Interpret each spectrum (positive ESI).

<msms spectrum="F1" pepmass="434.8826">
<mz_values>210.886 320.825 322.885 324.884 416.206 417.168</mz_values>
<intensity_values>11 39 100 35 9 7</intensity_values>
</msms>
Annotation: Reads as inorganic or metal-containing ion. This scan alone may not settle the call. Confidence 0.76. tR 412 s.

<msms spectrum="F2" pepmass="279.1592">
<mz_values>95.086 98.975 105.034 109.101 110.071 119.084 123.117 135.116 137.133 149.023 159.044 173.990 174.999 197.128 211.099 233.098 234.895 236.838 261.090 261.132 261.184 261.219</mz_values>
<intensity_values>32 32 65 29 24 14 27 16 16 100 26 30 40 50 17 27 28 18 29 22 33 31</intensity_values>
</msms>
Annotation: Likely formula C16H22O4 ([M+H]+, ion C16H23O4+). tR 415 s.

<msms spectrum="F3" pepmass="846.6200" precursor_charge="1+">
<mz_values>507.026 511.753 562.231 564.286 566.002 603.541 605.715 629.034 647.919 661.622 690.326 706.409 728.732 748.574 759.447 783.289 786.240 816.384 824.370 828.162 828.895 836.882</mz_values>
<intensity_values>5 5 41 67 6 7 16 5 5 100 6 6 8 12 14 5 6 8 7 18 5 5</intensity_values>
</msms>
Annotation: Best ion formula, uncertain: C46H89NO10P+. Much of the strong signal is not assigned to this ion. tR 419 s.

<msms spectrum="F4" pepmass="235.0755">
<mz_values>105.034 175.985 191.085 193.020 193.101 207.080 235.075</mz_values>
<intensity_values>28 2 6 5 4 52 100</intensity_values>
<annotation>"C7H5O+" "" "C15H11+ loss of CO2" "" "" "C15H11O+ loss of CO" "precursor"</annotation>
</msms>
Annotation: Best ion formula, uncertain: C16H11O2+. Confidence 0.85. tR 420 s.

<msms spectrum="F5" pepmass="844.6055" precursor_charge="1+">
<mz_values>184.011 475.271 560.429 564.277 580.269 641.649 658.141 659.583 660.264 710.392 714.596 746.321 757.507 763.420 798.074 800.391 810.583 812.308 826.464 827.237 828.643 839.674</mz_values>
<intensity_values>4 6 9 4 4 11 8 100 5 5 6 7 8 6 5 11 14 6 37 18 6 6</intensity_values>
<annotation>"" "" "C34H58NO5+" "" "" "C44H83NO+•" "" "C39H79O7+" "" "" "C45H81NO3P+" "" "" "" "" "" "" "" "" "" "" ""</annotation>
</msms>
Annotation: Tentatively the lipid PS 40:2 (C46H86NO10P, [M+H]+). This scan alone may not settle the call. Confidence 0.67. tR 425 s.

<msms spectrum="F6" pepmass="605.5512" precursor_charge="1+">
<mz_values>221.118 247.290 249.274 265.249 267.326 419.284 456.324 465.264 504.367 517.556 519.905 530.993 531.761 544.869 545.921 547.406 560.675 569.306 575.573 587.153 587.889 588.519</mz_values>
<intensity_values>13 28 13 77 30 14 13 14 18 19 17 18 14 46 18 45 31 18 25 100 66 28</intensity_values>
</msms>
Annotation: Composition C39H73O4+; not identified further. This scan alone may not settle the call. tR 430 s.

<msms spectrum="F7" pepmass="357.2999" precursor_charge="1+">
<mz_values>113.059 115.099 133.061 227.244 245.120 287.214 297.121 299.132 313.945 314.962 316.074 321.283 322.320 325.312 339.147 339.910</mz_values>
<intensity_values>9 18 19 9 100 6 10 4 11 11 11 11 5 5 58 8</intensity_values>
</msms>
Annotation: Composition C21H41O4+; not identified further. This scan alone may not settle the call. Much of the strong signal is not assigned to this ion. tR 432 s.

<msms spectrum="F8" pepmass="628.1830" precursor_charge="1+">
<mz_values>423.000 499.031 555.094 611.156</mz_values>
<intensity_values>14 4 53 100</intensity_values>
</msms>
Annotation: Mass differences fit NH3 to 611.156. Formula candidates: C22H34N3O18+ (score 0.67, explains 96%); C34H30NO11+ (score 0.27, explains 96%). Under C22H34N3O18+: main product ions: 611.156 C22H31N2O18+, 555.094 C18H23N2O18+, 499.031 C14H15N2O18+, 423.000 C8H11N2O18+. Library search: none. tR 433 s.

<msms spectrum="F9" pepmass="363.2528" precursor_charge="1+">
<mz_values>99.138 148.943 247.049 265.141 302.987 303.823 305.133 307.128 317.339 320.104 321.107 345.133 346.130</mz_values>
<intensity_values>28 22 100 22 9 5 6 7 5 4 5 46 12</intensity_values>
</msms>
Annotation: Best ion formula, uncertain: C22H35O4+. This scan alone may not settle the call. Much of the strong signal is not assigned to this ion. tR 435 s.

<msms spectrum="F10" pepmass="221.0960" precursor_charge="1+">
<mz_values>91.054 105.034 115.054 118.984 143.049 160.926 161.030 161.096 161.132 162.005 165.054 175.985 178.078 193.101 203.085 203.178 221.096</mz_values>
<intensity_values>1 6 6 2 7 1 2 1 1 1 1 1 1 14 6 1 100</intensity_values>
<annotation>"C7H7+" "C7H5O+" "C9H7+" "" "C10H7O+ loss of C6H6" "" "" "" "" "" "" "" "" "C15H13+ loss of CO" "C16H11+ loss of H2O" "" "precursor"</annotation>
</msms>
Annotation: Likely formula C16H12O ([M+H]+, ion C16H13O+). Confidence 0.89. tR 435 s.
Possible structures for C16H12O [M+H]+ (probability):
- 2,5-diphenylfuran, c1ccc(-c2ccc(-c3ccccc3)o2)cc1, p=28%
- not listed, p=72%

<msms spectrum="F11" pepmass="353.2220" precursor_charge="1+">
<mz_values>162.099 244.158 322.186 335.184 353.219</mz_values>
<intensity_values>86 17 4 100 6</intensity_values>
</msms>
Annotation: Best ion formula, uncertain: C22H29N2O2+. This scan alone may not settle the call. Much of the strong signal is not assigned to this ion. tR 438 s.

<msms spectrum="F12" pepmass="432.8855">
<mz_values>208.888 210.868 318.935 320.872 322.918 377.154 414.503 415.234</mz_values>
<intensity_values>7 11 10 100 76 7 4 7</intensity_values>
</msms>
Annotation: Reads as inorganic or metal-containing ion. This scan alone may not settle the call. Confidence 0.78. tR 443 s.

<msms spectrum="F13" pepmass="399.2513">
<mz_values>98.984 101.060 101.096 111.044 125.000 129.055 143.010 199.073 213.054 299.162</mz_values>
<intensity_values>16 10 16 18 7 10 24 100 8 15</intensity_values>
<annotation>"H4O4P+" "C5H9O2+" "C6H13O+" "C6H7O2+" "C2H6O4P+" "C6H9O3+" "C2H8O5P+" "C6H16O5P+" "" "C12H28O6P+"</annotation>
</msms>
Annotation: Likely Tri(butoxyethyl)phosphate, CCCCOCCOP(=O)(OCCOCCCC)OCCOCCCC or a close isomer (C18H39O7P, [M+H]+). Confidence 0.88. tR 454 s.
Possible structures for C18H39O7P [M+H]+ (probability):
- Tri(butoxyethyl)phosphate, CCCCOCCOP(=O)(OCCOCCCC)OCCOCCCC, p=45%
- not listed, p=55%

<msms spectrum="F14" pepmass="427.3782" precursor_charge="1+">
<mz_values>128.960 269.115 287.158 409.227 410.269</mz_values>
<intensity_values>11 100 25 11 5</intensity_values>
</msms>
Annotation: Composition C26H51O4+; not identified further. This scan alone may not settle the call. Much of the strong signal is not assigned to this ion. tR 460 s.

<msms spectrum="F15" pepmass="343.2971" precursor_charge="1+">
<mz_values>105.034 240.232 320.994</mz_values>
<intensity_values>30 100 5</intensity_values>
<annotation>"C7H5O+" "C15H30NO+" ""</annotation>
</msms>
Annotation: Best ion formula, uncertain: C19H39N2O3+. Confidence 0.52. tR 460 s.

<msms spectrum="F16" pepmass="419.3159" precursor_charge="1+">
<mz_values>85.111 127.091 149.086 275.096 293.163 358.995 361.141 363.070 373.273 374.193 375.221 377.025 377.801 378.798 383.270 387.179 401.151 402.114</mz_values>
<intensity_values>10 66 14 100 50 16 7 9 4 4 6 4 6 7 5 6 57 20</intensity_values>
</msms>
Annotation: Composition C26H43O4+; not identified further. This scan alone may not settle the call. Much of the strong signal is not assigned to this ion. tR 462 s.

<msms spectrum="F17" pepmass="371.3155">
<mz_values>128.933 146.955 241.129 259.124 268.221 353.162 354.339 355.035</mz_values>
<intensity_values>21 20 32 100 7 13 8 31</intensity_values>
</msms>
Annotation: Composition C22H43O4+; not identified further. This scan alone may not settle the call. Much of the strong signal is not assigned to this ion. tR 464 s.

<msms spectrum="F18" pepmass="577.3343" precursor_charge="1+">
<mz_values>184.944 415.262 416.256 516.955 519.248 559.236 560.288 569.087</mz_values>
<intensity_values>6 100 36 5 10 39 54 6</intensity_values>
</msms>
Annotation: Composition C30H50NaO9+; not identified further. This scan alone may not settle the call. tR 467 s.

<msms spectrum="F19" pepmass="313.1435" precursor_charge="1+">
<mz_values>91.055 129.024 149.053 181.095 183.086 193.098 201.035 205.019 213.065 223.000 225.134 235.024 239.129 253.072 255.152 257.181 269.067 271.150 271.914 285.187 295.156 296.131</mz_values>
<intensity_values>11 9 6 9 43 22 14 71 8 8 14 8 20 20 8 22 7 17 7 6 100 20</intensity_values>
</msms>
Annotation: Best ion formula, uncertain: C19H21O4+. Much of the strong signal is not assigned to this ion. tR 473 s.

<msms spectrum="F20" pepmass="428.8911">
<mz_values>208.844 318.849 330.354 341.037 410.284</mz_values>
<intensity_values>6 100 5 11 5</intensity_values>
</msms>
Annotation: Composition C9H16Cl6O4P+; not identified further. This scan alone may not settle the call. Much of the strong signal is not assigned to this ion. tR 474 s.

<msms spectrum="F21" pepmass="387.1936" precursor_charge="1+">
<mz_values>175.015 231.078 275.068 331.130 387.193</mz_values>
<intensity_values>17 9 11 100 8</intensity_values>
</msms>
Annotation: Mass differences fit C4H8 to 331.130. Formula candidates: C19H32O6P+ (score 0.41, explains 100%). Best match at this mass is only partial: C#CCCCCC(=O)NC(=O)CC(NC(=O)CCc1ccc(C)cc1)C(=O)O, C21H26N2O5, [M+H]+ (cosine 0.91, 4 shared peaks). tR 476 s.

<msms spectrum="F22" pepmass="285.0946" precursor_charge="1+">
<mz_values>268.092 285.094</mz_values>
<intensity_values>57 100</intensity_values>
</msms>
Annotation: Formula candidates: C17H17O2S+ (score 0.54, explains 87%); C11H18NaO7+ (score 0.20, explains 87%). If right, neutral C17H16O2S, [M+H]+. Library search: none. tR 478 s.

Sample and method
Organism: Homo sapiens
Acquired on: LTQ Orbitrap Velos
Preparation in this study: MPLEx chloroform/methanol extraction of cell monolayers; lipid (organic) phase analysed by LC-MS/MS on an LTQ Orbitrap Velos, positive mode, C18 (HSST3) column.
Time: 12 h
Treatment: pandemic H1N1 influenza virus (Cal04)
Extract: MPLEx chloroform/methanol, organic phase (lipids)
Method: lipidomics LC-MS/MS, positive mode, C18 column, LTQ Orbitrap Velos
Strain: Calu-3
Material: cultured lung cells, lipid extract
Data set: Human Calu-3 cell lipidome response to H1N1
Tags: omics, lipidomics, H7N9
Accession: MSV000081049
